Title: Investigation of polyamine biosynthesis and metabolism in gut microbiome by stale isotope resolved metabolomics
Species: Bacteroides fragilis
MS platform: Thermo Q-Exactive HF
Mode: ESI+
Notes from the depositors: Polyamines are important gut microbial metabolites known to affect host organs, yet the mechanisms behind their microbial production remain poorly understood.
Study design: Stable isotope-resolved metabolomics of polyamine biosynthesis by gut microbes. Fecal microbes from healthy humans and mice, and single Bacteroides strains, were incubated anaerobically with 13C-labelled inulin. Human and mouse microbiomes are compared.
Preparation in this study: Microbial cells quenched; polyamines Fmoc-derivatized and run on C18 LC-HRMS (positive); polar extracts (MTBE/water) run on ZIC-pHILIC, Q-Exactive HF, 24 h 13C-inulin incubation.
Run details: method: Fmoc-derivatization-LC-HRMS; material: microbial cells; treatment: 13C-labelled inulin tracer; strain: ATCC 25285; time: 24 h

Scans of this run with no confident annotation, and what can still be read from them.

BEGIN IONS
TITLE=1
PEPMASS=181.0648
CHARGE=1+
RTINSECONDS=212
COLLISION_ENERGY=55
97.008 4
125.071 10
152.062 49 C12H8+•
153.070 97 C12H9+ (CO lost)
154.073 4
169.065 4
174.985 23
181.065 100 precursor
END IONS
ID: Ion C13H9O+, likely [M+H]+ of C13H8O; structure open. Estimated probability 0.82.
Possible structures for C13H8O [M+H]+ (probability): Fluorenone, O=C1c2ccccc2-c2ccccc21, p=0.42 | Phenalen-1-one, O=C1C=Cc2cccc3cccc1c23, p=0.06 | other, p=0.52

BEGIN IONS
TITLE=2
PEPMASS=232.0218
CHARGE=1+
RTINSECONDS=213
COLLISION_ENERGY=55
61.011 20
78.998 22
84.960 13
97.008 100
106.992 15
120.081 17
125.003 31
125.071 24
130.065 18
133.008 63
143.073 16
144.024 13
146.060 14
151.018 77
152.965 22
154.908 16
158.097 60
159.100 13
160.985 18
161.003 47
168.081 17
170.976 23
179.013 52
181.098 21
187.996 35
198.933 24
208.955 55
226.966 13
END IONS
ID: Unassigned.

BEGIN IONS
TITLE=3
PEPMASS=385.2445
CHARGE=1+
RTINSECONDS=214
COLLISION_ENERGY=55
70.066 100 C4H8N+
74.046 5
84.081 6 C5H10N+
86.097 14 C5H12N+
127.087 31 C6H11N2O+
130.065 5 C9H8N+
155.081 7 C7H11N2O2+
181.962 5
182.879 5
210.764 5
215.139 13
227.263 7
261.102 6
289.135 9
304.867 8
END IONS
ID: Ion C18H33N4O5+, likely [M+H]+ of C18H32N4O5; structure open. The call may need more than this one scan. Estimated probability 0.70.

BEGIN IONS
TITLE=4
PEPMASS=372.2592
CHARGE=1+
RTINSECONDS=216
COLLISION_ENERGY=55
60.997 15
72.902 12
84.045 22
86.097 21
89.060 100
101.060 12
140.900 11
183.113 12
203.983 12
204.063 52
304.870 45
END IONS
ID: Small ions: 101.060 C5H9O2+, 89.060 C4H9O2+, 86.097 C5H12N+, 84.045 C4H6NO+.

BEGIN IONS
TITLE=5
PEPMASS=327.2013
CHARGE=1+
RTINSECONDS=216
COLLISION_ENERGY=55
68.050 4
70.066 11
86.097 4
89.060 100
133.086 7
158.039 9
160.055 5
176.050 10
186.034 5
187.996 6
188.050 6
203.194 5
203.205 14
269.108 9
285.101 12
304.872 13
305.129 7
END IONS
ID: Small ions: 89.060 C4H9O2+, 70.066 C4H8N+.

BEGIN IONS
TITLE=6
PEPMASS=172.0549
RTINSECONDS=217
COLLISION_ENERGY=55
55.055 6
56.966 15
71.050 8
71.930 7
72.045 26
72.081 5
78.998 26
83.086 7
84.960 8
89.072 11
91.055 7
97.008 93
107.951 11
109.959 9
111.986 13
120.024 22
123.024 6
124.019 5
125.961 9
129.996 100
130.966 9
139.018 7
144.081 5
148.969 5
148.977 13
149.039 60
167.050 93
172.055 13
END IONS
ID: Small ions: 91.055 C7H7+, 83.086 C6H11+, 72.081 C4H10N+, 72.045 C3H6NO+, 71.050 C4H7O+. The spectrum may be mixed.

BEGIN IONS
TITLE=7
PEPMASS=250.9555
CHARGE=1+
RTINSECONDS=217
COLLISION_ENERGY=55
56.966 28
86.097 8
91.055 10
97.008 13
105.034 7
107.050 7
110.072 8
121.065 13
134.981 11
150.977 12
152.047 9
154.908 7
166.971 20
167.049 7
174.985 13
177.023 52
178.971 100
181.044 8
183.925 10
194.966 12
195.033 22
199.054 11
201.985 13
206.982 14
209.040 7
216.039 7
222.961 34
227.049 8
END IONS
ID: Neutral losses: CO to 222.961.

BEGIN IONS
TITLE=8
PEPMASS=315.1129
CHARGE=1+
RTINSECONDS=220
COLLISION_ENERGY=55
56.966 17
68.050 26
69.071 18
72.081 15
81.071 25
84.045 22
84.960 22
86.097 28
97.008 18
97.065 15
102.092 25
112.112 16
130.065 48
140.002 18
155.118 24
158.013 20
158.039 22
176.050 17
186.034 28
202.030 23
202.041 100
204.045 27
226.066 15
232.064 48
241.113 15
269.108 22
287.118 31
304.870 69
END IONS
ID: Neutral losses: CH2O2 to 269.108, C2H2O3 to 241.113. Small ions: 130.065 C9H8N+, 112.112 C7H14N+, 102.092 C5H12NO+, 97.065 C6H9O+, 86.097 C5H12N+, 84.045 C4H6NO+, 81.071 C6H9+, 72.081 C4H10N+, 69.071 C5H9+, 68.050 C4H6N+.

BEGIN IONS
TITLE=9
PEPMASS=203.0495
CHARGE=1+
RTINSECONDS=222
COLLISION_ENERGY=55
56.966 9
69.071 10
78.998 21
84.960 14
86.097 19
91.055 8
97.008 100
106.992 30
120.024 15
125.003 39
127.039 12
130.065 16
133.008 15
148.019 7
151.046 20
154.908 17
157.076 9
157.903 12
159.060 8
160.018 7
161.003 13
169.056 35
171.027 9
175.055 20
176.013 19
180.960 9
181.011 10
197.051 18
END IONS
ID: Neutral losses: CO to 175.055, C3H6 to 161.003, C6H6 to 125.003. Small ions: 130.065 C9H8N+, 127.039 C6H7O3+, 91.055 C7H7+, 69.071 C5H9+.

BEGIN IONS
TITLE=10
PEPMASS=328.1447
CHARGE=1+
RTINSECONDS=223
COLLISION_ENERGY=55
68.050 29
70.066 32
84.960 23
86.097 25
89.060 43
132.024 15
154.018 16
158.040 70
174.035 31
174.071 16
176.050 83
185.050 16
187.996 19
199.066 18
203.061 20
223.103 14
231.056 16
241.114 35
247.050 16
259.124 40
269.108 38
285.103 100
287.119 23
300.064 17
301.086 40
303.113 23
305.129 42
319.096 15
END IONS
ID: Small ions: 89.060 C4H9O2+, 86.097 C5H12N+.

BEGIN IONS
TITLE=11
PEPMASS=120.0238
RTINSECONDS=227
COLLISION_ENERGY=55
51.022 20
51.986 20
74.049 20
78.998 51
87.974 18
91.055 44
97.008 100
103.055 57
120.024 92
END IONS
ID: Unassigned.

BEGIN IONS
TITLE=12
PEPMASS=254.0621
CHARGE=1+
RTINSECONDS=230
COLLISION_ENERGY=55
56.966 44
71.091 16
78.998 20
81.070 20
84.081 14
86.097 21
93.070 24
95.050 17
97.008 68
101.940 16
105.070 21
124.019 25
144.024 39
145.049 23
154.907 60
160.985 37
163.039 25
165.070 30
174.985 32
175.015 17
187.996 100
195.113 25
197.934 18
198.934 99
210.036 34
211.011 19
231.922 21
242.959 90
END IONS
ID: Small ions: 95.050 C6H7O+, 86.097 C5H12N+, 84.081 C5H10N+.

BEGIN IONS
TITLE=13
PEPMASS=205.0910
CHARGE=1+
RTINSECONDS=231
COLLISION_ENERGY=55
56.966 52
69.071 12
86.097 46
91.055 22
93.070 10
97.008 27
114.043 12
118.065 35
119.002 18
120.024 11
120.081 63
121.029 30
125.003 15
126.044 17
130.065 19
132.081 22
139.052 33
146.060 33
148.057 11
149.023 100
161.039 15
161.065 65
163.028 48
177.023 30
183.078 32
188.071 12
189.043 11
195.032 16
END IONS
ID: Small ions: 130.065 C9H8N+, 69.071 C5H9+.

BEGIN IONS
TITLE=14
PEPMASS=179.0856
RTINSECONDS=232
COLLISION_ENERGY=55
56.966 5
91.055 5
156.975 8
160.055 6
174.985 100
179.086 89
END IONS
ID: The ion is C14H11+. Possibly formed in the source.

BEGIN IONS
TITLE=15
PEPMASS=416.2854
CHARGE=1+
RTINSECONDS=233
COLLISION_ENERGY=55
59.067 6
73.107 6
81.071 20 C6H9+
84.081 21
87.045 15 C4H7O2+
89.060 100 C4H9O2+
91.026 8
96.971 7
99.045 29 C5H7O2+
101.049 7
102.092 13
115.039 11 C5H7O3+
123.117 19 C9H15+
133.086 14 C6H13O3+
145.050 24 C6H9O4+
159.066 27 C7H11O4+
183.805 8
202.108 10 C9H16NO4+
203.822 18
203.833 20
216.123 16 C10H18NO4+
245.292 7
246.070 7
304.863 11
304.883 17
END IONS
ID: Ion formula probably C18H42NO9+. A better scan would help confirm this. Estimated probability 0.75.

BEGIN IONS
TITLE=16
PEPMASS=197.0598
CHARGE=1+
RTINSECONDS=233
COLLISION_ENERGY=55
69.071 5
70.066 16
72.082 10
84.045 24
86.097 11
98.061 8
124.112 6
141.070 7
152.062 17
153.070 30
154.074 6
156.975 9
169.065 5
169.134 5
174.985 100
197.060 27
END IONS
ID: Small ions: 72.082 C4H10N+, 70.066 C4H8N+. The spectrum may be mixed.

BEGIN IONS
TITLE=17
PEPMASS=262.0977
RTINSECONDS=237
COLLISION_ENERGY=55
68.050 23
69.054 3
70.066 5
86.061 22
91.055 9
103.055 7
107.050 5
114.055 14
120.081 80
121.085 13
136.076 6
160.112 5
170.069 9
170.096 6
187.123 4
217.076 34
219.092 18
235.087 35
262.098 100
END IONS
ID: Ion C16H12N3O+, likely [M+H]+ of C16H11N3O; structure open.

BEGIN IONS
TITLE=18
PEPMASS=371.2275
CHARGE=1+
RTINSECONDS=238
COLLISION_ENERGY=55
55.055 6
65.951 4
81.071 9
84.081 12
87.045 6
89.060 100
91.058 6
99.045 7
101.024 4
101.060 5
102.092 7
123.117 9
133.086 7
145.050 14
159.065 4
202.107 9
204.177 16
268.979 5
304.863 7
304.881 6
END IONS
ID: Small ions: 133.086 C6H13O3+, 123.117 C9H15+, 102.092 C5H12NO+, 101.060 C5H9O2+, 99.045 C5H7O2+, 89.060 C4H9O2+, 87.045 C4H7O2+, 84.081 C5H10N+, 81.071 C6H9+.

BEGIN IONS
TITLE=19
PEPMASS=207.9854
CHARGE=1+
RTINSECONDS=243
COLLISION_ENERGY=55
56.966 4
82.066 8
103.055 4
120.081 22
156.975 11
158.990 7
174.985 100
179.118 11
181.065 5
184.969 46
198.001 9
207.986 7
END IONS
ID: Likely inorganic or metal-containing ion. Estimated probability 0.80.
